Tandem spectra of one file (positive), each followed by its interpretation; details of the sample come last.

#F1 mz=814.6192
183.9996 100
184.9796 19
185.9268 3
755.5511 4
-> Ion formula probably C46H87NO8P+. What was isolated is the M+2 isotope of that ion. Elutes at 56.7 min.

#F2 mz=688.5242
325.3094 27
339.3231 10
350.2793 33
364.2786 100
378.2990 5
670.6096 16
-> Ion formula C38H75NO7P+; adduct and structure open. A better scan would help confirm this. Elutes at 56.3 min.

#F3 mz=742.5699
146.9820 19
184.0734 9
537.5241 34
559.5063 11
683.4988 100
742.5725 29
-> Likely formula C40H82NO7P ([M+Na]+, ion C40H82NNaO7P+). Confidence 0.95. Elutes at 57.1 min.
Fragment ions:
m/z 146.9820 C2H5NaO4P+
m/z 537.5241 C35H69O3+
m/z 683.4988 C37H73NaO7P+ (C3H9N lost)
m/z 742.5725 C40H82NNaO7P+ precursor

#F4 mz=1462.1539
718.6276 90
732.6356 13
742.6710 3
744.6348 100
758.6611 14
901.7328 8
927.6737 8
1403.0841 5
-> Ion formula C80H164N2NaO14P2+; adduct and structure open. This ion alone may not settle the call. Much of the strong signal is not assigned to this ion. Elutes at 57.1 min.

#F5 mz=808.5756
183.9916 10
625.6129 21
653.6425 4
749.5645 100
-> Ion formula probably C44H84NNaO8P+. A better scan would help confirm this. Elutes at 56.8 min.

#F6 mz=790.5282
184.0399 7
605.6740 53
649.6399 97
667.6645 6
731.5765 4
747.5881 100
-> Ion formula probably C43H78NNaO8P+. A better scan would help confirm this. Much of the strong signal is not assigned to this ion. Elutes at 56.8 min.

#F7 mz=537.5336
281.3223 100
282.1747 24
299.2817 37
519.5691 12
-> Ion formula C34H69N2O2+; adduct and structure open. A better scan would help confirm this. Elutes at 57.3 min.

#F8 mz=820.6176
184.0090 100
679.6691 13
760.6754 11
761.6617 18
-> Ion formula probably C48H87NO7P+. A better scan would help confirm this. Elutes at 56.8 min.

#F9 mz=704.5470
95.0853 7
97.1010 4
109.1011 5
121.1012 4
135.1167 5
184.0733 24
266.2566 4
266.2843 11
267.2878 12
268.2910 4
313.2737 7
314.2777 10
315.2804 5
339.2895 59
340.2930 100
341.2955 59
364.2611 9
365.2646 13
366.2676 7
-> Ion formula probably C39H77NO7P+. What was isolated is the M+2 isotope of that ion. Confidence 0.70. Elutes at 57.6 min.

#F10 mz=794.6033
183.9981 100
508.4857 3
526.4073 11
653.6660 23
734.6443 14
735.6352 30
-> Ion formula probably C46H85NO7P+. A better scan would help confirm this. Much of the strong signal is not assigned to this ion. Elutes at 57.6 min.

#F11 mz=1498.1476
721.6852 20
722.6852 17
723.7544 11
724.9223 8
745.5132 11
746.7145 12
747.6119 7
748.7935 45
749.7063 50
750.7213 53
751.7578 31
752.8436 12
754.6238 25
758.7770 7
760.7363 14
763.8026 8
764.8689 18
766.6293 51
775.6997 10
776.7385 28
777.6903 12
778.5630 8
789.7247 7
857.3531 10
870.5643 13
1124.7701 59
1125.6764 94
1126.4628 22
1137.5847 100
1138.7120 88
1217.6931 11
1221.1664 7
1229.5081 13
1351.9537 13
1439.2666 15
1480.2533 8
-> Ion formula probably C82H164NO17P2+. What was isolated is the M+1 isotope of that ion. Elutes at 57.4 min.

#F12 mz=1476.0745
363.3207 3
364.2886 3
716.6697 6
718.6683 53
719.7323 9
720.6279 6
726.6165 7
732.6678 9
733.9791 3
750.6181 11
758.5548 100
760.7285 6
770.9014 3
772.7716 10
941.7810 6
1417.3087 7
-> Ion formula probably C84H153N2O14P2+. This ion alone may not settle the call. Much of the strong signal is not assigned to this ion. Elutes at 56.6 min.

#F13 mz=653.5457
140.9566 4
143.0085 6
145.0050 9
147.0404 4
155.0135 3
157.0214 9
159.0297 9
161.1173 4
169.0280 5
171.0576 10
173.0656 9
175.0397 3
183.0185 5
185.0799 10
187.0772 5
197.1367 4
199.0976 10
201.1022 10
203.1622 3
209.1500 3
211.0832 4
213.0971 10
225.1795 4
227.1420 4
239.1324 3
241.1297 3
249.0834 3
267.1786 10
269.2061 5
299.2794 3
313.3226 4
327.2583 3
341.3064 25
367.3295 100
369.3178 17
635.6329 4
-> Ion formula C43H73O4+; adduct and structure open. A better scan would help confirm this. Much of the strong signal is not assigned to this ion. Elutes at 57.0 min.

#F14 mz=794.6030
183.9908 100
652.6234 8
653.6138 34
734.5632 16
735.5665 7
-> Ion formula probably C46H85NO7P+. A better scan would help confirm this. Elutes at 56.6 min.

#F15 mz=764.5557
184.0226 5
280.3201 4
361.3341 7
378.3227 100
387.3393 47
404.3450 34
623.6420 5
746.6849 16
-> Ion formula probably C44H79NO7P+. A better scan would help confirm this. Elutes at 57.0 min.

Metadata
Organism: Homo sapiens
MS platform: LTQ Orbitrap Velos
Method: lipidomics, positive mode
Time: 12 hours
Treatment: MERS-CoV expressing RFP infection
Material: Calu-3 2B4 cells
Title: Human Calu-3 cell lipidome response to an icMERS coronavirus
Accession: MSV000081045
